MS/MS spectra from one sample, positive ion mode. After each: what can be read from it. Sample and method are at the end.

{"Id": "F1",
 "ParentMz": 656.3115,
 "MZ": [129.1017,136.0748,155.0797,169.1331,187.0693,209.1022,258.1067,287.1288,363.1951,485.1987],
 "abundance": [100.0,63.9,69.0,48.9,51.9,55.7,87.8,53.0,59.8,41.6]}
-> No formula scored well. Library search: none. Eluted at 233 s.

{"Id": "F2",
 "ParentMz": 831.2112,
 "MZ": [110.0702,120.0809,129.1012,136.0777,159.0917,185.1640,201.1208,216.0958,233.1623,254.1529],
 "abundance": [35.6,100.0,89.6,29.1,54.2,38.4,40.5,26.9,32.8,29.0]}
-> No formula scored well. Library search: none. Eluted at 391 s.

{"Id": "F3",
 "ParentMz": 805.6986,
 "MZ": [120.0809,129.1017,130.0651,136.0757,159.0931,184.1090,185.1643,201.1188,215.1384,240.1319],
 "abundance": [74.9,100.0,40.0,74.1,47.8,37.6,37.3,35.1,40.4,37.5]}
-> Small ions: 130.0651 C9H8N+. Commonly read as 130.0651 (indole methylene), though other structures fit. No formula scored well. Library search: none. Eluted at 394 s.

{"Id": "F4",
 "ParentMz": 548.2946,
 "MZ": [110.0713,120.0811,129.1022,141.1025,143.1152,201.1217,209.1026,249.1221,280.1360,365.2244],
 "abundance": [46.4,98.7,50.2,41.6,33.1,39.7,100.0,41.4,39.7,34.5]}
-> No formula scored well. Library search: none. Eluted at 269 s.

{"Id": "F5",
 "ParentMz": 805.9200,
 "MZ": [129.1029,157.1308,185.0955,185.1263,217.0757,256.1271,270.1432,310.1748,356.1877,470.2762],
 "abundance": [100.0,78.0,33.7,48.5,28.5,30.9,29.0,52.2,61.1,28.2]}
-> No formula scored well. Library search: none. Eluted at 243 s.

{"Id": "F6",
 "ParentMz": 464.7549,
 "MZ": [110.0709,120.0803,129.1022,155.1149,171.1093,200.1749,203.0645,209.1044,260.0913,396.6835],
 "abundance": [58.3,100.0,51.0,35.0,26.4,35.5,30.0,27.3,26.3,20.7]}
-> No formula scored well. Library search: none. Eluted at 273 s.

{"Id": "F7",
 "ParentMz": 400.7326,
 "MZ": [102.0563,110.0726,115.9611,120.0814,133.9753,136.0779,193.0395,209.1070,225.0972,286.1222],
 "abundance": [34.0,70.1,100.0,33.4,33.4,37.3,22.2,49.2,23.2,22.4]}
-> Small ions: 102.0563 C4H8NO2+. No formula scored well. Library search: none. Eluted at 231 s.

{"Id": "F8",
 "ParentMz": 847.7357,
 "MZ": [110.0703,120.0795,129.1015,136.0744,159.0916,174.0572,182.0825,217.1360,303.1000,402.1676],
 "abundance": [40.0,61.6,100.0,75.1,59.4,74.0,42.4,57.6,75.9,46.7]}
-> No formula scored well. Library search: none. Eluted at 379 s.

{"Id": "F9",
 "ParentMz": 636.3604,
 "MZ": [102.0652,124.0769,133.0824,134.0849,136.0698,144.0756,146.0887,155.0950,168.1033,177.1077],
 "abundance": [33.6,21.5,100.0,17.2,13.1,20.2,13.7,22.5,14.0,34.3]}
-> Small ions: 144.0756 C5H10N3O2+, 124.0769 C7H10NO+, 102.0652 C3H8N3O+. No formula scored well. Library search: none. Eluted at 339 s.

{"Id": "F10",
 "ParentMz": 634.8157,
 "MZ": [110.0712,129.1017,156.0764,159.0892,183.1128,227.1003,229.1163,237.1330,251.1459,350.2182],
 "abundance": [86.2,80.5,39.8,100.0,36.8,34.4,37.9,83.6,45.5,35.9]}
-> No formula scored well. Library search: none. Eluted at 296 s.

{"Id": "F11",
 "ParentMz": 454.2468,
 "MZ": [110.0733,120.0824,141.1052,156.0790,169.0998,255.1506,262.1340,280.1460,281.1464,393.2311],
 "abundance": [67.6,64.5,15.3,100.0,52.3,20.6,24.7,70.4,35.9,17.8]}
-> No formula scored well. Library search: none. Eluted at 231 s.

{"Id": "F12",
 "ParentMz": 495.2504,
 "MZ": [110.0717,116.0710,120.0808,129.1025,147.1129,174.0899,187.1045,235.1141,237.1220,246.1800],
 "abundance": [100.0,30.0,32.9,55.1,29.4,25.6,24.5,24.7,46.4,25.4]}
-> Small ions: 116.0710 C5H10NO2+. No formula scored well. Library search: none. Eluted at 245 s.

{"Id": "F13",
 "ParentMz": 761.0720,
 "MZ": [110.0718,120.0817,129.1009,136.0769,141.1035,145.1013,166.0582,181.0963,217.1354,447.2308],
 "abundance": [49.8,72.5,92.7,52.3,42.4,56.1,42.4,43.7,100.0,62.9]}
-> Small ions: 145.1013 C11H13+, 141.1035 C7H13N2O+. No formula scored well. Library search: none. Eluted at 373 s.

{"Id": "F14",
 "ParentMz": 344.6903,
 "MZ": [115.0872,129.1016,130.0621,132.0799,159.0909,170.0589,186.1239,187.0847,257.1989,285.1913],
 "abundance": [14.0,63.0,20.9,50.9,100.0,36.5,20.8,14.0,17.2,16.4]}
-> Small ions: 115.0872 C5H11N2O+. No formula scored well. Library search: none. Eluted at 175 s.

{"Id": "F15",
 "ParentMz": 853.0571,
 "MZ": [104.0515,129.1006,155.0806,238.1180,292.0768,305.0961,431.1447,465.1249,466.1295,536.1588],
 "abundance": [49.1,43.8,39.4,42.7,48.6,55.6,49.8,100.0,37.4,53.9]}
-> No formula scored well. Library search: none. Eluted at 264 s.

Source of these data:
Sample origin: Homo sapiens
Instrument: maXis
Method: aqueous extract, maXis
Material: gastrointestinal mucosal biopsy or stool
Project: Human dataset
Tags: Human, Gastrointestinal tract
Accession: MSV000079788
